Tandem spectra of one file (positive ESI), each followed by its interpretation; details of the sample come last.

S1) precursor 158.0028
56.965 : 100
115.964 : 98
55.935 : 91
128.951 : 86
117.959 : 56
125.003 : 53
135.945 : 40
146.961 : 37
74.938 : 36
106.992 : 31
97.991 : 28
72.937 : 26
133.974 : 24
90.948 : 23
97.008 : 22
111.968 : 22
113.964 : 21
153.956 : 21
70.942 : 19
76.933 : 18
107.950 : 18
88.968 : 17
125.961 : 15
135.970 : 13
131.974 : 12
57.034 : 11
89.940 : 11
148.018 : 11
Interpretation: Likely inorganic or metal-containing ion. Confidence 0.80. Elutes at 2.3 min.

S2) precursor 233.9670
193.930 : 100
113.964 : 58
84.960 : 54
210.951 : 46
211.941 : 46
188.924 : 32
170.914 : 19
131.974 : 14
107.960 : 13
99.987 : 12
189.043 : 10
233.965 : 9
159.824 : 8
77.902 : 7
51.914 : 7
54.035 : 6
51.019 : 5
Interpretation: Likely inorganic or metal-containing ion. Confidence 0.80. Elutes at 2.4 min.

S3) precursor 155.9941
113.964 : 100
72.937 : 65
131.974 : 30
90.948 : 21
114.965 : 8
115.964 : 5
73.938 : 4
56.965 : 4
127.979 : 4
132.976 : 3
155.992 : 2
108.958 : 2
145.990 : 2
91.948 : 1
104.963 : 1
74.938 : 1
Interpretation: Likely inorganic or metal-containing ion. Confidence 0.80. Elutes at 2.4 min.

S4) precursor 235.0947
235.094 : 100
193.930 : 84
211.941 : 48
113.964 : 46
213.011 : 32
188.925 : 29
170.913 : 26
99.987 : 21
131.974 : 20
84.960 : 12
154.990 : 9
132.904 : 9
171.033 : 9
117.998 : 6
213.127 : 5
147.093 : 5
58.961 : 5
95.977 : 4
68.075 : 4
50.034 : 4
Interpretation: Likely inorganic or metal-containing ion. Confidence 0.80. Elutes at 2.5 min.

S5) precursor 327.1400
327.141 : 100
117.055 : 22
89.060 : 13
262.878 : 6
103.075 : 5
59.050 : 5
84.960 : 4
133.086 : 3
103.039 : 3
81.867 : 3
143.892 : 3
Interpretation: Fragments with one fitting formula: 133.086 C6H13O3+, 117.055 C5H9O3+, 103.075 C5H11O2+, 103.039 C4H7O3+, 89.060 C4H9O2+, 59.050 C3H7O+. Possible markers: 133.086 (polyethylene glycol unit), 89.060 (polyethylene glycol unit). Elutes at 2.5 min.

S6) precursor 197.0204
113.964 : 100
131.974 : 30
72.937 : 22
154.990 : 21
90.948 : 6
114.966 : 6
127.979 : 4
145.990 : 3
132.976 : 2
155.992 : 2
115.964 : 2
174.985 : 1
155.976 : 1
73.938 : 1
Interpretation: Likely inorganic or metal-containing ion. Confidence 0.80. Elutes at 2.6 min.

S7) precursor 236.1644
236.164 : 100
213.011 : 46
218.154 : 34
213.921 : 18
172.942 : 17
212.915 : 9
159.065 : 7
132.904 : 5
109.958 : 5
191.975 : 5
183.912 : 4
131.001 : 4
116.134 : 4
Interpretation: Tentative composition C14H22NO2+. This scan alone may not settle the call. Elutes at 2.7 min.

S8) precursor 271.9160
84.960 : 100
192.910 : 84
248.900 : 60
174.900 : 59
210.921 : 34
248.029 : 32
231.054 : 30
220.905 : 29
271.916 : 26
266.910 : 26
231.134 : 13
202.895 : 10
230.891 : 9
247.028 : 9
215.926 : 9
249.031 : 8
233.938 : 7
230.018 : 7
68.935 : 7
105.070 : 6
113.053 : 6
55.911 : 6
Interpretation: Likely inorganic or metal-containing ion. Confidence 0.80. Elutes at 2.7 min.

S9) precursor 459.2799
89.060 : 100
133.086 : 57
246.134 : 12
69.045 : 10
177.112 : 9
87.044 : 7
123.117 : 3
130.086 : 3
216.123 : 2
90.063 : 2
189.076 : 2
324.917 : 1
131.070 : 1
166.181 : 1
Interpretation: [M+H]+ of C20H42O11, probably decaethylene glycol, OCCOCCOCCOCCOCCOCCOCCOCCOCCOCCO. Class: Organooxygen compounds. Confidence 0.90. Elutes at 2.8 min.
Peak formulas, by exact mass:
177.112 = C8H17O4+
133.086 = C6H13O3+
89.060 = C4H9O2+
87.044 = C4H7O2+
Ranked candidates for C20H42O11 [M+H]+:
decaethylene glycol, OCCOCCOCCOCCOCCOCCOCCOCCOCCOCCO: 0.90
not listed: 0.10

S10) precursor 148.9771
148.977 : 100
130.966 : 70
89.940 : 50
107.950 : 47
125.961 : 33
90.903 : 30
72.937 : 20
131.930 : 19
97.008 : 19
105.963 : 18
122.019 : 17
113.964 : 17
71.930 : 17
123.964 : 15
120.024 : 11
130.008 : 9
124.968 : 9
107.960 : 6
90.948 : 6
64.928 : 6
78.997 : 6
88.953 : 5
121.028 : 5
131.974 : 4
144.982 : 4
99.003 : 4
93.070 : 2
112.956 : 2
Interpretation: Likely inorganic or metal-containing ion. Confidence 0.80. Elutes at 2.8 min.

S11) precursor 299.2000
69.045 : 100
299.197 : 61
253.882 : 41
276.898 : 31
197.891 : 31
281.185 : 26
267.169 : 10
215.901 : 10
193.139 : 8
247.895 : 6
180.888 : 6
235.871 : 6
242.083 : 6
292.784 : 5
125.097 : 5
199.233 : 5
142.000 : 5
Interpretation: Fragments with one fitting formula: 125.097 C8H13O+, 69.045 C3H5N2+. Elutes at 2.9 min.

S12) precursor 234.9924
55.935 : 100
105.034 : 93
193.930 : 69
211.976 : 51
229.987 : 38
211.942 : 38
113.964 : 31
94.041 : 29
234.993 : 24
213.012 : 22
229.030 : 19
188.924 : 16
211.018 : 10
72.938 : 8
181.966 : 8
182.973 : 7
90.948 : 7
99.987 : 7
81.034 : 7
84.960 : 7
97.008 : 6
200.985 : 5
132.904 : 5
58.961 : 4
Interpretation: Likely inorganic or metal-containing ion. Confidence 0.80. Elutes at 3.0 min.

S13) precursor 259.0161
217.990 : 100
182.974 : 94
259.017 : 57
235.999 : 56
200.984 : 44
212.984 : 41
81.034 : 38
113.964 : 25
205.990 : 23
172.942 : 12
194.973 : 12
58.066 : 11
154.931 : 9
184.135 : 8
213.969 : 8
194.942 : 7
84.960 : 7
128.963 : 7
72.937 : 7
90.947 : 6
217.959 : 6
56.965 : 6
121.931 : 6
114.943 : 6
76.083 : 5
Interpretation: Likely inorganic or metal-containing ion. Confidence 0.80. Elutes at 3.0 min.

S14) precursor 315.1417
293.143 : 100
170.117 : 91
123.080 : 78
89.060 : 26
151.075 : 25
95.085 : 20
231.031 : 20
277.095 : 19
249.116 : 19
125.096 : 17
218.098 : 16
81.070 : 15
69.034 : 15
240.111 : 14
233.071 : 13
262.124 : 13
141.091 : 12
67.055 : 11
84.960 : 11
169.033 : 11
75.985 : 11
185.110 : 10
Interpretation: Fragments with one fitting formula: 141.091 C8H13O2+, 125.096 C8H13O+, 123.080 C8H11O+, 95.085 C7H11+, 89.060 C4H9O2+, 81.070 C6H9+, 69.034 C4H5O+, 67.055 C5H7+. Possible markers: 89.060 (polyethylene glycol unit). Elutes at 3.0 min.

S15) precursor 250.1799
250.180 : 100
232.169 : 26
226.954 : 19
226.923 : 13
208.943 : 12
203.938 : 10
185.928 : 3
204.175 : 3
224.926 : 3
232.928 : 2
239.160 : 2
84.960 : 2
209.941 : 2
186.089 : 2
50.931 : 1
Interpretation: C15H24NO2+; most likely C15H23NO2 as [M+H]+. No structure assigned. Elutes at 3.1 min.

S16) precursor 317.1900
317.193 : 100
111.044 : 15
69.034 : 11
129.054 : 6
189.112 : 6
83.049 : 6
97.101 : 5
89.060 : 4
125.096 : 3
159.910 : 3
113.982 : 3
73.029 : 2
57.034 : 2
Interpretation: Ranked ion formulas (unconfirmed): C15H29N2O3S+ (79% of fragment height). Fragments with one fitting formula: 125.096 C8H13O+, 111.044 C6H7O2+, 97.101 C7H13+, 89.060 C4H9O2+, 83.049 C5H7O+, 73.029 C3H5O2+, 69.034 C4H5O+, 57.034 C3H5O+. Possible markers: 89.060 (polyethylene glycol unit). Elutes at 3.1 min.

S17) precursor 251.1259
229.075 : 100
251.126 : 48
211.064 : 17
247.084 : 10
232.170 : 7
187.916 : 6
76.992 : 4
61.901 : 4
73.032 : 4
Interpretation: Tentative composition C12H20NaO4+. This ion alone may not settle the call. Much of the strong signal is not assigned to this ion. Elutes at 3.2 min.

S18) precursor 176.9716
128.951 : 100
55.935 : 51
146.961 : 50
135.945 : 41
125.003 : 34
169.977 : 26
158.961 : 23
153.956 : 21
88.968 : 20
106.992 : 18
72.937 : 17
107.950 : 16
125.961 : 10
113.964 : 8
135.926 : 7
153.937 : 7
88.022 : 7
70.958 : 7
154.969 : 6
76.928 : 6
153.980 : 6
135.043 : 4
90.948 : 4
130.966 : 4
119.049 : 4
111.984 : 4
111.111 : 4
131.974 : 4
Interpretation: Likely inorganic or metal-containing ion. Confidence 0.80. Elutes at 3.3 min.

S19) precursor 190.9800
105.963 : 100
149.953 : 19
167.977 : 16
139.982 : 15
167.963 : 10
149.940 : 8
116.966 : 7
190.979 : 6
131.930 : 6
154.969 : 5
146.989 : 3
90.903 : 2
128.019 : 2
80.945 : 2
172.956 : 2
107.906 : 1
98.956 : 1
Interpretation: Likely inorganic or metal-containing ion. Confidence 0.80. Elutes at 3.4 min.

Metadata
Acquired on: Q Exactive
Run type: blank
Method: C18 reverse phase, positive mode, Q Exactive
Project: ONR Primary - plasma
